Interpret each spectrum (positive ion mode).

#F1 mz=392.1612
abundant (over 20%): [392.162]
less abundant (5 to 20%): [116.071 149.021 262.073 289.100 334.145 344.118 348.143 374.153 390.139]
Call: Neutral losses: H2O to 374.153. Fragments with one fitting formula: 116.071 C5H10NO2+. No confident formula. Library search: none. Observed at 2.9 min.

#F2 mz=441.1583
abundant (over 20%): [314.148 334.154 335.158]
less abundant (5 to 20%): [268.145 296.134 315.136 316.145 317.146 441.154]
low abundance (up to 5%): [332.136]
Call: Ranked ion formulas (unconfirmed): C22H25N4O4S+ (100% of fragment height). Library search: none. Observed at 2.6 min.

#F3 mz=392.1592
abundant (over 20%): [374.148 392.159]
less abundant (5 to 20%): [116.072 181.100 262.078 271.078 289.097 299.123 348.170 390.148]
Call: Neutral losses: H2O to 374.148, CO2 to 348.170. No confident formula. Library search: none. Observed at 3.0 min.

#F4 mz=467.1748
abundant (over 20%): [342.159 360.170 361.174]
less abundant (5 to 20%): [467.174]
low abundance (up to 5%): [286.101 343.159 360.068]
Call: Ion C21H28FN4O5S+, likely [M+H]+ of C21H27FN4O5S; structure open. Confidence 0.75. Observed at 2.6 min.
Ranked candidates for C21H27FN4O5S [M+H]+: CCN1CCN(c2cc3c(cc2F)c(=O)c(C(=O)NCCS(=O)(=O)O)cn3C2CC2)CC1 (in silico), p=17%; none of these, p=83%

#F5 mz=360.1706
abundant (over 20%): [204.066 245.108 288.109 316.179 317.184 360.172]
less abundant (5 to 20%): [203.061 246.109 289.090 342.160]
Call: Neutral losses: H2O to 342.160. Best ion formula, uncertain: C19H23FN3O3+. A better scan would help confirm this. Observed at 2.8 min.

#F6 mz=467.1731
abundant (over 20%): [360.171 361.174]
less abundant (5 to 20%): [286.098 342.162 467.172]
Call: Ion C21H28FN4O5S+, likely [M+H]+ of C21H27FN4O5S; structure open. Confidence 0.73. Observed at 0.3 min.
Ranked candidates for C21H27FN4O5S [M+H]+: CCN1CCN(c2cc3c(cc2F)c(=O)c(C(=O)NCCS(=O)(=O)O)cn3C2CC2)CC1 (in silico), p=17%; none of these, p=83%

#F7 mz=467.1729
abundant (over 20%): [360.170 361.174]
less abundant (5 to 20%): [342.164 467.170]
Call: Ion C21H28FN4O5S+, likely [M+H]+ of C21H27FN4O5S; structure open. Confidence 0.75. Observed at 2.6 min.
Ranked candidates for C21H27FN4O5S [M+H]+: CCN1CCN(c2cc3c(cc2F)c(=O)c(C(=O)NCCS(=O)(=O)O)cn3C2CC2)CC1 (in silico), p=17%; none of these, p=83%

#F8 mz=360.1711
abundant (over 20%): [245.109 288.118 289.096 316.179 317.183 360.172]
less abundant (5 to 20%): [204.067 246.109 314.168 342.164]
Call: Neutral losses: CH2O2 to 314.168. Fragment formulas: 316.179 C18H23FN3O+, 314.168 C18H21FN3O+, 289.096 C15H14FN2O3+. Tentatively Enrofloxacin, CCN1CCN(c2cc3c(cc2F)c(=O)c(C(=O)O)cn3C2CC2)CC1 (C19H22FN3O3, [M+H]+). Confidence 0.57. Observed at 2.8 min.
Ranked candidates for C19H22FN3O3 [M+H]+: Enrofloxacin, CCN1CCN(c2cc3c(cc2F)c(=O)c(C(=O)O)cn3C2CC2)CC1, p=57%; Grepafloxacin, Cc1c(F)c(N2CCNC(C)C2)cc2c1c(=O)c(C(=O)O)cn2C1CC1, p=22%; CCN1CCN(c2cc3c(c(C(=O)O)c2F)c(=O)ccn3C2CC2)CC1, p=4%; none of these, p=17%

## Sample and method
Source given for the study: animalia
MS platform: maXis
Preparation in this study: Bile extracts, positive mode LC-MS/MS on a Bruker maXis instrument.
Method: positive mode LC-MS/MS, maXis
Material: bile
Study: Bile Extracts from over 1600 animals Positive mode
Tags: Bile Acids, Animals, Bile Salts
MassIVE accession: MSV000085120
